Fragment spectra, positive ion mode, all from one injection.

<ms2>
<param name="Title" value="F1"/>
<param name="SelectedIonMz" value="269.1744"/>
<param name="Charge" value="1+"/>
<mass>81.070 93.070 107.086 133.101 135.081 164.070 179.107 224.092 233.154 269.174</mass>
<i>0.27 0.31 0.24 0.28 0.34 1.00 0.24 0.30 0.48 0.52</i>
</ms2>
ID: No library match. No confident formula. Precursor loses 2 H2O to 233.154. Low-mass fragments fit 135.081 C9H11O+, 133.101 C10H13+, 107.086 C8H11+, 93.070 C7H9+, 81.070 C6H9+. Retention 2.3 min.

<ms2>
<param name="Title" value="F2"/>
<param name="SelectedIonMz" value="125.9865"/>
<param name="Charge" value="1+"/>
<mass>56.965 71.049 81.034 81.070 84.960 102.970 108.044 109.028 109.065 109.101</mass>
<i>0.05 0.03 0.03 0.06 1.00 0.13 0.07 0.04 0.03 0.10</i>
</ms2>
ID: Reads as calcium adduct ion (CaC3H4NO2+). Confidence 0.65. Retention 2.4 min.

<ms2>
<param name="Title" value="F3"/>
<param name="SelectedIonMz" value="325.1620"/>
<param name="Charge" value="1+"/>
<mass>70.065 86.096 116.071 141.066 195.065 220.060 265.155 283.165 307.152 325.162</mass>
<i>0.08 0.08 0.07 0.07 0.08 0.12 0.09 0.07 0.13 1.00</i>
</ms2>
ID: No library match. No confident formula. Precursor loses H2O to 307.152. Low-mass fragments fit 141.066 C6H9N2O2+, 116.071 C5H10NO2+, 86.096 C5H12N+, 70.065 C4H8N+. Often a marker: 86.096 (leucine or isoleucine immonium), 70.065 (proline immonium); isomers are possible. Retention 2.4 min.

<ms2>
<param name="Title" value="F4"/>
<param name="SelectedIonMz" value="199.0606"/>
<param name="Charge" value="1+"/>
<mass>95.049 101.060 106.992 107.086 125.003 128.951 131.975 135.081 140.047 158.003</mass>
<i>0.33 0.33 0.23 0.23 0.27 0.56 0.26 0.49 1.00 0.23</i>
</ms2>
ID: Tentatively Syringic acid, COc1cc(C(=O)O)cc(OC)c1O or a related isomer (C9H10O5, [M+H]+). Retention 2.4 min.

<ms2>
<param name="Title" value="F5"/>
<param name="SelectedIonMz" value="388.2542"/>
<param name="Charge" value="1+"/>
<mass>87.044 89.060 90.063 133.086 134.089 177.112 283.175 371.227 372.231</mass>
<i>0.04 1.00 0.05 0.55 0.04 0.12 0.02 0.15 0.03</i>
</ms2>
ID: [M+NH4]+ of C16H34O9, probably Octaethylene glycol, OCCOCCOCCOCCOCCOCCOCCOCCO. Likely class: Organooxygen compounds. Confidence 0.90. Retention 2.4 min.
Ranked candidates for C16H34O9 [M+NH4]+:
- 0.90 Octaethylene glycol, OCCOCCOCCOCCOCCOCCOCCOCCO
- 0.10 none of these

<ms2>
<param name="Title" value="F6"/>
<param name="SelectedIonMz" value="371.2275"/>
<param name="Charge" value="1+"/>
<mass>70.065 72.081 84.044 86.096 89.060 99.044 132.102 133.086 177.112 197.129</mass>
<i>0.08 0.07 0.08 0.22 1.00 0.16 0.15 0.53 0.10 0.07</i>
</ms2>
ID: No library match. No confident formula. Low-mass fragments fit 133.086 C6H13O3+, 132.102 C6H14NO2+, 99.044 C5H7O2+, 89.060 C4H9O2+, 86.096 C5H12N+. Often a marker: 133.086 (polyethylene glycol unit), 89.060 (polyethylene glycol unit), 86.096 (leucine or isoleucine immonium); isomers are possible. Retention 2.4 min.

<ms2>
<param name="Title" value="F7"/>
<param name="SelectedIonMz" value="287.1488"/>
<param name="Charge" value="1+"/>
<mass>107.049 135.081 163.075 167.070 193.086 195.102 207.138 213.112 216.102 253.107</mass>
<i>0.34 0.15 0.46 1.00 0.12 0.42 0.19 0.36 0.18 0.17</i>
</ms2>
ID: C14H23O6+; most likely C14H22O6 as [M+H]+. No structure assigned. Confidence 0.84. Retention 2.4 min.
Ranked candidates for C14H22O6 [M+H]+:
- 0.13 COc1cc(CCCO)cc(OC)c1OC(CO)CO
- 0.87 none of these

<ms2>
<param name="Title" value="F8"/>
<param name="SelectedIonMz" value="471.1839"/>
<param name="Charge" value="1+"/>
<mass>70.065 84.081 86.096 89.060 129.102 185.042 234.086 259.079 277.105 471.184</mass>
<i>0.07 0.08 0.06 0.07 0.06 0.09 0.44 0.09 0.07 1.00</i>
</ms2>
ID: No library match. No confident formula. Low-mass fragments fit 129.102 C6H13N2O+, 89.060 C4H9O2+, 86.096 C5H12N+, 84.081 C5H10N+, 70.065 C4H8N+. Often a marker: 89.060 (polyethylene glycol unit), 84.081 (lysine or pipecolate immonium), 70.065 (proline immonium); isomers are possible. Retention 2.4 min.
